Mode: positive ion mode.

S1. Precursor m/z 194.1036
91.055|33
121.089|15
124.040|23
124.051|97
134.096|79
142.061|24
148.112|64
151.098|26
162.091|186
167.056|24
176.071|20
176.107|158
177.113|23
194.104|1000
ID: Tentative composition C8H12N5O+. The call may need more than this one scan. Retention 2.4 min.

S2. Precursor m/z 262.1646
84.081|44 "C5H10N+"
96.081|90 "C6H10N+"
114.092|481 "C6H12NO+"
132.102|107 "C6H14NO2+"
151.073|176
152.076|145
164.077|74
181.084|39
182.087|74
190.144|135 "C9H20NO3+ (loss of C3H4O2)"
244.099|44
244.133|70
244.155|39 "C12H22NO4+ (loss of H2O)"
262.165|1000 "precursor"
ID: Tentative composition C12H24NO5+. (p = 0.65). Retention 2.4 min.

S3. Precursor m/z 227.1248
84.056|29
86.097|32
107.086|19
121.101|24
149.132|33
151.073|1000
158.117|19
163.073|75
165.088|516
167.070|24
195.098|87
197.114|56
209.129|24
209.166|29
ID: Formula: undetermined. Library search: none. Retention 1.8 min.

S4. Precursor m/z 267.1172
98.097|74
116.107|35
119.086|16
133.101|15
145.065|40
161.096|16
175.070|29
190.086|52
205.081|1000 "C6H10N6NaO+ (loss of C2H6O2)"
208.097|22
225.124|33
235.108|14
237.107|54 "C7H14N6NaO2+ (loss of CH2O)"
249.128|21
ID: Ion C8H16N6NaO3+, likely [M+Na]+ of C8H16N6O3; structure open. (p = 0.74). Retention 1.9 min.
Structure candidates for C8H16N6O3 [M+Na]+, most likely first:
  COCN(COC)c1nc(N)nc(NCO)n1: 0.47
  COCNc1nc(NCO)nc(NCOC)n1: 0.10
  COCNc1nc(N)nc(N(CO)COC)n1: 0.05
  other: 0.38

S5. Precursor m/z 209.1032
89.060|75
91.055|29
96.045|99 "C5H6NO+"
133.086|26
137.046|864 "C5H5N4O+ (loss of C4H8O)"
149.060|25
149.096|32
149.107|42
151.062|36 "C6H7N4O+ (loss of C3H6O)"
164.107|44
177.102|33
191.118|114
192.102|72
209.103|1000 "precursor"
ID: Tentative composition C9H13N4O2+. (p = 0.75). Retention 2.5 min.

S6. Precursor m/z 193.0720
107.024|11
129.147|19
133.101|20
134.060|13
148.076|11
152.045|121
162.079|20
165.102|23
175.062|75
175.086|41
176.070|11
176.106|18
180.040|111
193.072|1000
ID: Tentative composition C8H9N4O2+. Retention 2.4 min.

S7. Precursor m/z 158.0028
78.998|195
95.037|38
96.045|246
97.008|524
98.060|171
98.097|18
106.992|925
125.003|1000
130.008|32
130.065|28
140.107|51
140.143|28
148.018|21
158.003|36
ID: Formula: undetermined. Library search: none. Retention 2.3 min.

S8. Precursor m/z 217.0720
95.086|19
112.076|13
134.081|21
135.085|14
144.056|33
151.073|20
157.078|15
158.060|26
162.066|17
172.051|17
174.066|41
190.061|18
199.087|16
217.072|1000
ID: Tentative composition C10H9N4O2+. The call may need more than this one scan. Retention 2.5 min.

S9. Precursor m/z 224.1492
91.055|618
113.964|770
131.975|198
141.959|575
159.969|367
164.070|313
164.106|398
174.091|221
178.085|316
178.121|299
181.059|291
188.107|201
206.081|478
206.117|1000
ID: Ion formula C9H22NO5+; adduct and structure open. Another ion of the same compound would help confirm this. Retention 2.0 min.

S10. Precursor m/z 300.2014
89.060|1000 "C4H9O2+"
94.066|238
133.086|586 "C6H13O3+"
138.091|274
156.102|85 "C8H14NO2+"
177.112|154
183.080|341
193.065|131
199.075|726
211.075|85
215.107|59
225.091|123
243.102|751
283.175|494 "C12H27O7+ (loss of NH3)"
ID: Tentative composition C12H30NO7+. (p = 0.69). Retention 2.3 min.

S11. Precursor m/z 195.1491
89.060|24
91.055|114 "C7H7+"
92.058|171
102.055|20
137.107|93 "C8H13N2+ (loss of C3H6O)"
138.066|34
138.115|217
139.123|34 "C8H15N2+ (loss of C3H4O)"
152.131|81
163.073|50
165.088|266
167.081|23
177.100|22
195.149|1000 "precursor"
ID: Tentative composition C11H19N2O+. Another ion of the same compound would help confirm this. (p = 0.84). Retention 1.9 min.

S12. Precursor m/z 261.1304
86.097|56
121.076|38
151.073|823
163.073|389
165.088|28
181.083|433
195.099|46
199.094|49 "C8H16NaO4+ (loss of C2H6O2)"
201.114|25
213.109|21
215.120|21
225.109|70
243.117|36
261.131|1000 "precursor"
ID: [M+Na]+ of C10H22O6, probably pentaethylene glycol, OCCOCCOCCOCCOCCO. Likely class: Organooxygen compounds. Another ion of the same compound would help confirm this. (p = 0.78). Retention 2.5 min.

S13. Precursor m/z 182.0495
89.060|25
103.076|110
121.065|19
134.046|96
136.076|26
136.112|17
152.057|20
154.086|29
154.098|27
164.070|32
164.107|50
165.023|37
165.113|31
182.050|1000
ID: Ion C6H8N5S+, likely [M+H]+ of C6H7N5S; structure open. Retention 2.2 min.

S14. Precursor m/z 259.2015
84.081|17 "C5H10N+"
90.092|128 "C4H12NO+"
95.050|20 "C6H7O+"
99.044|17 "C5H7O2+"
99.081|115 "C6H11O+"
112.076|22 "C6H10NO+"
144.102|24 "C7H14NO2+"
151.073|17
161.128|139 "C7H17N2O2+ (loss of C6H10O)"
170.118|63 "C9H16NO2+ (loss of C4H11NO)"
180.064|18
213.102|25
241.155|17
259.201|1000 "precursor"
ID: Tentative composition C13H27N2O3+. The call may need more than this one scan. (p = 0.58). Retention 2.2 min.

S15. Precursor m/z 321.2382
86.097|1000 "C5H12N+"
114.092|85 "C6H12NO+"
139.073|32
151.073|46
153.088|23
183.099|25
243.113|41
275.103|15
276.180|283 "C13H26NO5+ (loss of C2H7N)"
303.134|41
321.238|856 "precursor"
ID: Tentative composition C15H33N2O5+. (p = 0.74). Retention 2.4 min.

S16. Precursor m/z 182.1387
77.060|20
83.086|15
89.060|251 "C4H9O2+ (loss of C3H11NO2)"
103.076|1000 "C5H11O2+ (*CCOCCOC)"
121.086|19
122.097|13
133.086|118 "C6H13O3+ (loss of CH7NO)"
136.076|36
140.070|19
152.078|14
154.086|36
164.070|53
164.107|43
165.112|305 "C7H17O4+ (loss of NH3)"
ID: [M+NH4]+ of C7H16O4, probably Triethylene glycol monomethyl ether, COCCOCCOCCO. Likely class: Organooxygen compounds. (p = 0.80). Retention 2.0 min.
Structure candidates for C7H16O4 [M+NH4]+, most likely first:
  Triethylene glycol monomethyl ether, COCCOCCOCCO: 0.80
  other: 0.20

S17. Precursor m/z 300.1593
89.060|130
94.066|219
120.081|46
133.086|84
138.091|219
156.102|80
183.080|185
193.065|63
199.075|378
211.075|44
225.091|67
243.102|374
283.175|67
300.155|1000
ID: Small ions: 156.102 C8H14NO2+, 138.091 C8H12NO+, 133.086 C6H13O3+, 120.081 C8H10N+, 94.066 C6H8N+, 89.060 C4H9O2+. Commonly read as 133.086 (polyethylene glycol unit), 89.060 (polyethylene glycol unit), though other structures fit. Formula: undetermined. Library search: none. Retention 2.4 min.

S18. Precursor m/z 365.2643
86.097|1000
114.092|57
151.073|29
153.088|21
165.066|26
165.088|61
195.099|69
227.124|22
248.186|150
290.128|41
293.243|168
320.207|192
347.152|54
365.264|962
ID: Precursor loses C2H7N to 320.207. Small ions: 114.092 C6H12NO+. Formula: undetermined. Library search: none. Retention 2.4 min.

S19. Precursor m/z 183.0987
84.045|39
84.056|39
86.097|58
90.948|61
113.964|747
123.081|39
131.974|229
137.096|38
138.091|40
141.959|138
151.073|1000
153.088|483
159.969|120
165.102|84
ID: Tentative composition C6H11N6O+. Another ion of the same compound would help confirm this. (p = 0.79). Retention 2.1 min.

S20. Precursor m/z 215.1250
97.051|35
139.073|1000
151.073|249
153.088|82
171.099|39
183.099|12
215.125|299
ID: Tentatively 2-N,4-N-bis(methoxymethyl)-1,3,5-triazine-2,4,6-triamine, COCNc1nc(N)nc(NCOC)n1 or a related isomer (C7H14N6O2, [M+H]+). (p = 0.51). Retention 2.0 min.
Structure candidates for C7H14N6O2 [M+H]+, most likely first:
  2-N,2-N-bis(methoxymethyl)-1,3,5-triazine-2,4,6-triamine, COCN(COC)c1nc(N)nc(N)n1: 0.30
  2-N,4-N-bis(methoxymethyl)-1,3,5-triazine-2,4,6-triamine, COCNc1nc(N)nc(NCOC)n1: 0.30
  other: 0.40

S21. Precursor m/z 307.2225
86.097|1000 "C5H12N+"
95.050|25
112.076|42 "C6H10NO+"
114.092|75 "C6H12NO+"
139.073|52
151.073|31
154.086|33
190.144|53 "C9H20NO3+"
235.201|78 "C11H27N2O3+ (loss of C3H4O2)"
262.165|261 "C12H24NO5+ (loss of C2H7N)"
271.107|21
289.118|61
289.179|60
307.223|770 "precursor"
ID: Tentative composition C14H31N2O5+. (p = 0.50). Retention 1.9 min.

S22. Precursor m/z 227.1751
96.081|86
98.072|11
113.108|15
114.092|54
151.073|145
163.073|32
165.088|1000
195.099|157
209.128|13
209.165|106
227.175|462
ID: Tentative composition C12H23N2O2+. This scan alone may not settle the call. Much of the strong signal is not assigned to this ion. Retention 2.4 min.

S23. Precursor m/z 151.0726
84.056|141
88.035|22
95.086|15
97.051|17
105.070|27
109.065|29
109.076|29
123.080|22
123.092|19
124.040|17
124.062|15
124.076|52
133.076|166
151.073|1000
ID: Small ions: 109.076 C6H9N2+, 109.065 C7H9O+, 97.051 C3H5N4+, 95.086 C7H11+. Formula: undetermined. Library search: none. Retention 2.3 min.

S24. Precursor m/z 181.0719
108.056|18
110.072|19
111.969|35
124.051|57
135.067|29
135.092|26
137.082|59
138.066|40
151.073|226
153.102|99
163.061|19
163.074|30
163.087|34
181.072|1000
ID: Ion C7H9N4O2+, likely [M+H]+ of C7H8N4O2; structure open. Retention 1.9 min.

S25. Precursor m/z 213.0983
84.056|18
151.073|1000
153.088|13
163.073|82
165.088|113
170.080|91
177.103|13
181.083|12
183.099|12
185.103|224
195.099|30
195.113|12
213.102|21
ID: Ion formula C8H13N4O3+; adduct and structure open. This scan alone may not settle the call. Retention 1.8 min.

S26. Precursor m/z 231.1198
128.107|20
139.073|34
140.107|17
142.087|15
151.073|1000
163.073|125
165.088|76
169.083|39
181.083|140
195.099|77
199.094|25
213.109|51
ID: Ranked ion formulas (unconfirmed): C9H20NaO5+ (score 0.08, explains 82%). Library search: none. Retention 1.9 min.

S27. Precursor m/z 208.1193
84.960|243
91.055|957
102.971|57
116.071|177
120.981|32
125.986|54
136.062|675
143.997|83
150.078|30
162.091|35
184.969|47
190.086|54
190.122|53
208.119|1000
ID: Small ions: 136.062 C5H6N5+, 116.071 C5H10NO2+. Commonly read as 136.062 (protonated adenine), though other structures fit. Ranked ion formulas (unconfirmed): C9H14N5O+ (score 0.15, explains 41%). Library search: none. Retention 2.1 min.

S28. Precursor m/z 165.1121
89.060|398 "C4H9O2+ (loss of C3H8O2)"
91.055|15
103.076|1000 "C5H11O2+ (loss of C2H6O2)"
109.076|21
119.086|33
120.081|15
123.081|22
123.092|15
127.016|232
133.086|51 "C6H13O3+ (loss of CH4O)"
136.076|43
137.036|37
147.080|21
148.076|28
ID: Tentatively Triethylene glycol monomethyl ether, COCCOCCOCCO (C7H16O4, [M+H]+). (p = 0.60). Retention 1.9 min.
Structure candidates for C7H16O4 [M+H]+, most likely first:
  Triethylene glycol monomethyl ether, COCCOCCOCCO: 0.60
  other: 0.40

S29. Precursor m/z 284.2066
81.034|24
89.060|659 "C4H9O2+"
99.044|20
112.076|16
133.086|570 "C6H13O3+"
151.097|50 "C6H15O4+"
158.081|35
177.112|89
195.123|40
239.149|1000 "C10H23O6+ (loss of C2H7N)"
252.102|57
252.133|23
266.141|52
266.175|23
ID: Tentatively 3,6,9,12,15-Pentaoxaheptadecan-1-ol, CCOCCOCCOCCOCCOCCO (C12H26O6, [M+NH4]+). Likely class: Organooxygen compounds. (p = 0.54). Retention 2.3 min.
Structure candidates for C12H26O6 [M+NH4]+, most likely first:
  3,6,9,12,15-Pentaoxaheptadecan-1-ol, CCOCCOCCOCCOCCOCCO: 0.54
  other: 0.46

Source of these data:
Source given for the study: environmental samples
MS platform: Q Exactive
Preparation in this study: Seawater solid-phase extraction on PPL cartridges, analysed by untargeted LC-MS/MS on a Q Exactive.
Study design: Coastal seawater samples from Algoa Bay, South Africa, collected in 2019, were extracted and profiled by untargeted LC-MS/MS to characterise dissolved organic matter. Runs include DOM samples, Green and Salty sample groups, blanks and pooled QCs.
Material: coastal sea water DOM
Extract: PPL solid-phase extraction
Title: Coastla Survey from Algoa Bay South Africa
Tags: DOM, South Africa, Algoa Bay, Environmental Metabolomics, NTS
